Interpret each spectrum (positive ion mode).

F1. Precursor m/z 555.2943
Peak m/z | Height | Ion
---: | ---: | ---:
155.0107 | 100 | C3H8O5P+
313.2741 | 68 | C19H37O3+
98.9849 | 45 | H4O4P+
57.0709 | 25 | C4H9+
71.0864 | 20 | C5H11+
95.0862 | 15 | C7H11+
85.1020 | 14 | C6H13+
81.0708 | 12 | C6H9+
537.2823 | 11 | C25H46O10P+ (loss of H2O)
83.0863 | 10 | C6H11+
393.2402 | 10 | C19H38O6P+
109.1017 | 9 | C8H13+
81.0343 | 7 | C5H5O+
109.0292 | 6 | C6H5O2+
317.0634 | 6 | C9H18O10P+
239.2370 | 6 | C16H31O+
67.0553 | 6 | C5H7+
69.0708 | 6 | C5H9+
97.1020 | 5 | C7H13+
57.0345 | 5 | C3H5O+
401.2898 | 3 | 
123.1167 | 3 | 
ID: Likely the lipid LPI 16:0 (C25H49O12P, [M+H-H2O]+). Retention time: 4.5 min.

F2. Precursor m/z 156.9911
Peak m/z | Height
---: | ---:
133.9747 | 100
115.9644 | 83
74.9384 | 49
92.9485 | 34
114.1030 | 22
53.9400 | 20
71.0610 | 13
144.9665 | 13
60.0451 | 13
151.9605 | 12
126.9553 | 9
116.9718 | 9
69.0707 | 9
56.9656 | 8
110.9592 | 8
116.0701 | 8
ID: Likely inorganic or metal-containing ion. Retention time: 4.5 min.

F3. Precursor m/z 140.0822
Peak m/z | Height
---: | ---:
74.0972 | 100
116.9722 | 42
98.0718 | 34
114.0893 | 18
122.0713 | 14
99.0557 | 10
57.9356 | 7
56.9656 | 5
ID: Likely formula C6H9N3O ([M+H]+, ion C6H10N3O+). Retention time: 4.5 min.

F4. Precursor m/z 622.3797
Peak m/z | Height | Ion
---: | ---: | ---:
85.0291 | 100 | C4H5O2+
127.0393 | 74 | C6H7O3+
389.2691 | 64 | 
407.2786 | 61 | 
81.0706 | 47 | C6H9+
67.0550 | 44 | C5H7+
69.0344 | 42 | C4H5O+
371.2589 | 40 | 
425.2880 | 38 | 
95.0862 | 38 | C7H11+
145.0496 | 32 | C6H9O4+
97.0290 | 29 | C5H5O2+
81.0341 | 27 | C5H5O+
109.1014 | 21 | C8H13+
93.0704 | 20 | C7H9+
131.0857 | 17 | C10H11+
69.0706 | 17 | C5H9+
121.1012 | 16 | C9H13+
133.1010 | 15 | C10H13+
123.1172 | 15 | C9H15+
107.0858 | 15 | C8H11+
91.0547 | 15 | C7H7+
ID: [M+NH4]+ of C30H52O12; a weak lead is CCCCCC=CCC=CCCCCCCCC(=O)OCC1(OC2OC(CO)C(O)C(O)C2O)OC(CO)C(O)C1O or something close to it. Retention time: 4.5 min.

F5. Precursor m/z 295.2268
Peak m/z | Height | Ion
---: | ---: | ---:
277.2164 | 100 | C18H29O2+ (loss of H2O)
81.0343 | 49 | C5H5O+
151.1120 | 49 | C10H15O+
93.0705 | 38 | C7H9+
69.0708 | 38 | C5H9+
67.0551 | 37 | C5H7+
95.0498 | 32 | C6H7O+
81.0706 | 30 | C6H9+
79.0551 | 26 | C6H7+
107.0861 | 22 | C8H11+
133.1015 | 20 | C10H13+
109.1018 | 18 | C8H13+
105.0704 | 18 | C8H9+
55.0551 | 14 | C4H7+
95.0861 | 13 | C7H11+
91.0549 | 12 | C7H7+
231.2113 | 12 | C17H27+ (loss of CH2O2 + H2O)
83.0499 | 12 | C5H7O+
119.0859 | 12 | C9H11+
161.1324 | 11 | C12H17+
83.0862 | 10 | C6H11+
147.1167 | 10 | C11H15+
ID: Likely the lipid FA 18:3;O (C18H30O3, [M+H]+). Retention time: 4.7 min.

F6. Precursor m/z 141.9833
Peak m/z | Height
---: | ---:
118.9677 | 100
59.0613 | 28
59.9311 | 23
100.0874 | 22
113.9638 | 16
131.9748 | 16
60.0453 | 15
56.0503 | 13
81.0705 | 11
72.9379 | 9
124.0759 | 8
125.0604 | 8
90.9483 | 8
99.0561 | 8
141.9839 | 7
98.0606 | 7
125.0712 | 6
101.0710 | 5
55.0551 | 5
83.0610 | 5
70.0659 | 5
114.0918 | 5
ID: Reads as chromium adduct ion (CrC2H6N2O2+). Retention time: 4.7 min.

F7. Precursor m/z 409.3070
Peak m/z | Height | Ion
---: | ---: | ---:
130.0502 | 100 | C5H8NO3+
84.0452 | 48 | C4H6NO+
129.0662 | 39 | C5H9N2O2+
147.0767 | 30 | C5H11N2O3+
83.0613 | 16 | C4H7N2+
67.0552 | 11 | C5H7+
81.0706 | 11 | C6H9+
101.0717 | 10 | C4H9N2O+
409.3048 | 8 | C23H41N2O4+ (precursor)
95.0861 | 7 | C7H11+
263.2378 | 6 | C18H31O+
102.0554 | 3 | 
69.0707 | 3 | 
109.1016 | 3 | 
93.0704 | 3 | 
123.1171 | 3 | 
ID: A weak lead: FA 18:2 amide of glutamine, C23H40N2O4, [M+H]+. Retention time: 4.7 min.

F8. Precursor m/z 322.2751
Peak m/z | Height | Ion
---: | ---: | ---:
62.0611 | 100 | C2H8NO+
81.0707 | 14 | C6H9+
322.2746 | 12 | C20H36NO2+ (precursor)
67.0552 | 10 | C5H7+
95.0862 | 9 | C7H11+
93.0706 | 9 | C7H9+
151.0969 | 7 | 
107.0862 | 6 | C8H11+
79.0551 | 5 | C6H7+
135.1172 | 4 | C10H15+
89.0603 | 4 | 
131.0858 | 4 | 
71.0863 | 4 | 
109.1017 | 3 | 
69.0707 | 3 | 
119.0859 | 3 | 
57.0710 | 3 | 
ID: A weak lead: NAE 18:3, C20H35NO2, [M+H]+. Retention time: 4.7 min.

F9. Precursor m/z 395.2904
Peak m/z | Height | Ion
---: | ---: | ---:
88.0400 | 100 | C3H6NO2+
133.0609 | 95 | C4H9N2O3+
87.0560 | 61 | C3H7N2O+
81.0706 | 16 | C6H9+
67.0551 | 15 | C5H7+
95.0861 | 13 | C7H11+
74.0245 | 12 | C2H4NO2+
378.2630 | 12 | C22H36NO4+ (loss of NH3)
395.2894 | 8 | C22H39N2O4+ (precursor)
70.0295 | 8 | C3H4NO+
116.0346 | 8 | C4H6NO3+
350.2684 | 7 | C21H36NO3+ (loss of CH3NO)
69.0708 | 6 | C5H9+
93.0704 | 6 | C7H9+
83.0862 | 6 | C6H11+
109.1015 | 4 | C8H13+
90.0556 | 4 | 
55.0551 | 3 | 
107.0860 | 3 | 
263.2369 | 3 | 
91.0546 | 3 | 
315.2332 | 3 | 
ID: A weak lead: FA 18:2 amide of asparagine, C22H38N2O4, [M+H]+. Retention time: 4.8 min.

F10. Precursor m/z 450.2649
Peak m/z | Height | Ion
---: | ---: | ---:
450.2649 | 100 | C23H41NNaO4S+ (precursor)
386.2671 | 29 | C22H37NNaO3+ (loss of CH4OS)
188.0349 | 11 | 
335.2568 | 9 | 
124.0370 | 9 | C4H7NNaO2+
261.2210 | 8 | 
81.0704 | 8 | C6H9+
73.0655 | 7 | C4H9O+
98.9848 | 6 | 
431.1053 | 5 | 
98.9458 | 4 | 
67.0549 | 4 | C5H7+
293.0270 | 4 | 
ID: Likely formula C23H41NO4S ([M+Na]+, ion C23H41NNaO4S+). Class: Carboxylic acids and derivatives. Retention time: 4.8 min.

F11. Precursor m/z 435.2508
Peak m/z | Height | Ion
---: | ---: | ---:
155.0103 | 100 | C3H8O5P+
98.9847 | 83 | H4O4P+
95.0861 | 79 | C7H11+
337.2735 | 78 | C21H37O3+ (loss of H3PO4)
81.0706 | 76 | C6H9+
263.2366 | 74 | C18H31O+
67.0551 | 49 | C5H7+
109.1014 | 32 | C8H13+
69.0707 | 27 | C5H9+
245.2266 | 27 | C18H29+
83.0863 | 23 | C6H11+
93.0705 | 17 | C7H9+
123.1169 | 16 | C9H15+
57.0344 | 15 | C3H5O+
107.0860 | 14 | C8H11+
121.1014 | 14 | C9H13+
173.0210 | 13 | C3H10O6P+
79.0549 | 12 | C6H7+
55.0551 | 12 | C4H7+
133.1013 | 12 | C10H13+
417.2392 | 12 | C21H38O6P+ (loss of H2O)
135.1167 | 11 | C10H15+
ID: A weak lead: LPA 18:2, C21H39O7P, [M+H]+. Retention time: 4.8 min.

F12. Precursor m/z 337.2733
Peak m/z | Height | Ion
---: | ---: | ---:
337.2738 | 100 | C21H37O3+ (precursor)
81.0706 | 49 | C6H9+
95.0861 | 47 | C7H11+
67.0552 | 35 | C5H7+
109.1016 | 23 | C8H13+
69.0707 | 22 | C5H9+
83.0862 | 17 | C6H11+
55.0552 | 15 | C4H7+
57.0345 | 12 | C3H5O+
93.0708 | 12 | C7H9+
123.1169 | 10 | C9H15+
107.0860 | 9 | C8H11+
79.0550 | 9 | C6H7+
135.1169 | 8 | C10H15+
97.1018 | 8 | C7H13+
91.0548 | 6 | C7H7+
121.1018 | 6 | C9H13+
119.0864 | 6 | C9H11+
133.1010 | 6 | C10H13+
263.2372 | 5 | C18H31O+ (loss of C3H6O2)
57.0709 | 5 | C4H9+
137.1327 | 4 | C10H17+
ID: Likely the lipid MG 18:2 (C21H38O4, [M+H-H2O]+). Retention time: 4.9 min.

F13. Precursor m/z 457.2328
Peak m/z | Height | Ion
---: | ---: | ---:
457.2321 | 100 | C21H39NaO7P+ (precursor)
337.2733 | 18 | C19H38NaO3+
120.9664 | 16 | 
195.0031 | 10 | C3H9NaO6P+
95.0859 | 9 | C7H11+
81.0706 | 9 | C6H9+
67.0550 | 8 | C5H7+
69.0705 | 7 | C5H9+
439.2233 | 5 | C21H37NaO6P+ (loss of H2O)
377.2644 | 5 | 
107.0859 | 5 | C8H11+
109.1016 | 3 | C8H13+
359.2553 | 3 | C21H36NaO3+ (loss of H3PO4)
57.0343 | 3 | C3H5O+
176.9930 | 3 | C3H7NaO5P+
108.1009 | 2 | 
200.7639 | 2 | 
340.2586 | 2 | 
108.8723 | 2 | 
214.1577 | 2 | 
130.1615 | 2 | 
ID: A weak lead: LPA 18:2, C21H39O7P, [M+Na]+. Retention time: 4.9 min.

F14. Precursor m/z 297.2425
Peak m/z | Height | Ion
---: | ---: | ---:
250.9383 | 100 | 
232.9277 | 79 | 
279.2317 | 51 | C18H31O2+ (loss of H2O)
81.0706 | 49 | C6H9+
84.9603 | 45 | 
67.0551 | 38 | C5H7+
95.0859 | 33 | C7H11+
204.9326 | 31 | 
176.9384 | 28 | 
109.1016 | 26 | C8H13+
69.0706 | 25 | C5H9+
297.2445 | 24 | C18H33O3+ (precursor)
97.1016 | 22 | C7H13+
194.9491 | 21 | 
222.9436 | 20 | 
71.0864 | 17 | C5H11+
107.0859 | 17 | C8H11+
83.0863 | 16 | C6H11+
79.0549 | 16 | C6H7+
93.0704 | 16 | C7H9+
125.0964 | 15 | C8H13O+
135.1171 | 14 | C10H15+
ID: Ion formula C18H33O3+; adduct and structure open. Retention time: 4.9 min.

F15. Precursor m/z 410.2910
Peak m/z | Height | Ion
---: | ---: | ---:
148.0606 | 100 | C5H10NO4+
130.0502 | 99 | C5H8NO3+
84.0453 | 76 | C4H6NO+
102.0557 | 37 | C4H8NO2+
89.0604 | 22 | 
67.0551 | 19 | C5H7+
410.2934 | 14 | C23H40NO5+ (precursor)
393.3225 | 12 | 
239.1495 | 11 | 
133.0860 | 10 | 
95.0862 | 9 | C7H11+
195.1222 | 8 | C8H19O5+
388.4372 | 7 | 
123.1180 | 7 | C9H15+
81.0708 | 7 | C6H9+
57.0708 | 6 | C4H9+
59.9608 | 6 | 
ID: Likely formula C23H39NO5 ([M+H]+, ion C23H40NO5+). Class: Carboxylic acids and derivatives. Retention time: 5.0 min.

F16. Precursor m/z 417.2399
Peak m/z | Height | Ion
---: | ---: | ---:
155.0105 | 100 | C3H8O5P+
81.0707 | 52 | C6H9+
263.2371 | 52 | C18H31O+
98.9848 | 50 | H4O4P+
95.0862 | 49 | C7H11+
67.0551 | 40 | C5H7+
109.1016 | 24 | C8H13+
245.2258 | 17 | C18H29+
121.1015 | 13 | C9H13+
93.0707 | 11 | C7H9+
123.1174 | 11 | C9H15+
69.0708 | 10 | C5H9+
83.0863 | 10 | C6H11+
137.1326 | 9 | C10H17+
133.1013 | 8 | C10H13+
119.0858 | 8 | C9H11+
107.0860 | 8 | C8H11+
91.0549 | 8 | C7H7+
149.1329 | 8 | C11H17+
147.1171 | 6 | C11H15+
79.0550 | 6 | C6H7+
97.1017 | 6 | C7H13+
ID: Best ion formula, uncertain: C21H38O6P+. Retention time: 5.0 min.
Structure candidates for C21H37O6P [M+H]+, most likely first: CPA(18:2(9Z,12Z)/0:0), CCCCCC=CCC=CCCCCCCCC(=O)OCC1COP(=O)(O)O1, p=0.43 | none of these, p=0.57

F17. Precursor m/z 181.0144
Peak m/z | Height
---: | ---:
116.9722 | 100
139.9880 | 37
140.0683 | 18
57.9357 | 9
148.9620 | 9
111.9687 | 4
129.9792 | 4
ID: Likely inorganic or metal-containing ion. Retention time: 5.1 min.

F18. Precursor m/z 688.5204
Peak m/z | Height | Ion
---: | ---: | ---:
89.0603 | 100 | C4H9O2+
133.0860 | 44 | C6H13O3+
688.5198 | 25 | C34H74NO12+ (precursor)
503.3058 | 25 | C22H47O12+
177.1126 | 11 | C8H17O4+
87.0446 | 9 | C4H7O2+
107.0708 | 4 | C4H11O3+
ID: Likely formula C34H70O12 ([M+NH4]+, ion C34H74NO12+). Retention time: 5.2 min.
Structure candidates for C34H70O12 [M+NH4]+, most likely first: CCCCCCCCCCCCOCCOCCOCCOCCOCCOCCOCCOCCOCCOCCOCCO, p=0.31 | CCCCCCCCCCC(C)OCCOCCOCCOCCOCCOCCOCCOCCOCCOCCOCCO (in silico), p=0.04 | none of these, p=0.65

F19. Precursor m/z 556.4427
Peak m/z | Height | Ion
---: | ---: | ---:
89.0605 | 100 | C4H9O2+
133.0861 | 38 | C6H13O3+
371.2272 | 38 | C16H35O9+
556.4388 | 12 | C28H62NO9+ (precursor)
91.9622 | 10 | 
177.1120 | 9 | C8H17O4+
120.8911 | 4 | 
59.0400 | 4 | 
ID: [M+NH4]+ of C28H58O9; probably Octaethylene glycol monododecyl ether, CCCCCCCCCCCCOCCOCCOCCOCCOCCOCCOCCOCCO or a near isomer. Class: Organooxygen compounds. Retention time: 5.2 min.
Structure candidates for C28H58O9 [M+NH4]+, most likely first: Octaethylene glycol monododecyl ether, CCCCCCCCCCCCOCCOCCOCCOCCOCCOCCOCCOCCO, p=0.74 | none of these, p=0.26

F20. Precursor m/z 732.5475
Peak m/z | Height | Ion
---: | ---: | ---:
89.0604 | 100 | C4H9O2+
133.0863 | 52 | C6H13O3+
732.5434 | 20 | C36H78NO13+ (precursor)
547.3325 | 19 | C24H51O13+
87.0448 | 8 | C4H7O2+
177.1120 | 7 | C8H17O4+
252.1962 | 5 | C15H26NO2+
388.2039 | 5 | 
59.9338 | 5 | 
426.7263 | 5 | 
69.0533 | 4 | 
ID: [M+NH4]+ of C36H74O13; a weak lead is CCCCCCCCCCCCOCCOCCOCCOCCOCCOCCOCCOCCOCCOCCOCCOCCO or something close to it. Class: Organooxygen compounds. Retention time: 5.2 min.
Structure candidates for C36H74O13 [M+NH4]+, most likely first: CCCCCCCCCCCCOCCOCCOCCOCCOCCOCCOCCOCCOCCOCCOCCOCCO, p=0.57 | CCCCCCCCCCCCC(O)COCCOCCOCCOCCOCCOCCOCCOCCOCCOCCOCCO, p=0.03 | none of these, p=0.40

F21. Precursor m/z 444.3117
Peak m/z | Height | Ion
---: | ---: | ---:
136.0760 | 100 | C8H10NO+
182.0815 | 63 | C9H12NO3+
165.0550 | 54 | C9H9O3+
123.0445 | 16 | C7H7O2+
119.0496 | 11 | C8H7O+
147.0440 | 9 | C9H7O2+
81.0708 | 7 | C6H9+
91.0549 | 7 | C7H7+
444.3081 | 7 | C27H42NO4+ (precursor)
67.0552 | 7 | C5H7+
95.0861 | 5 | C7H11+
ID: A weak lead: FA 18:2 amide of tyrosine, C27H41NO4, [M+H]+. Retention time: 5.2 min.

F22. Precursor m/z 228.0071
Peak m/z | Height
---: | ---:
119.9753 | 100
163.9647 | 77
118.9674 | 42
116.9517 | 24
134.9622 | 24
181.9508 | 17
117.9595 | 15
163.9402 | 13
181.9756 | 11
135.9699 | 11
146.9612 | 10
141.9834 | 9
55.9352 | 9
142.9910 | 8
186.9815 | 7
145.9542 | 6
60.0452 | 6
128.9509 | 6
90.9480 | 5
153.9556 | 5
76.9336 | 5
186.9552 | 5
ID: Likely inorganic or metal-containing ion. Retention time: 5.3 min.

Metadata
Source: Solanum tuberosum
Instrument: Orbitrap
Material: tuber skin (periderm)
Extract: methanol with 1% acetic acid
Tags: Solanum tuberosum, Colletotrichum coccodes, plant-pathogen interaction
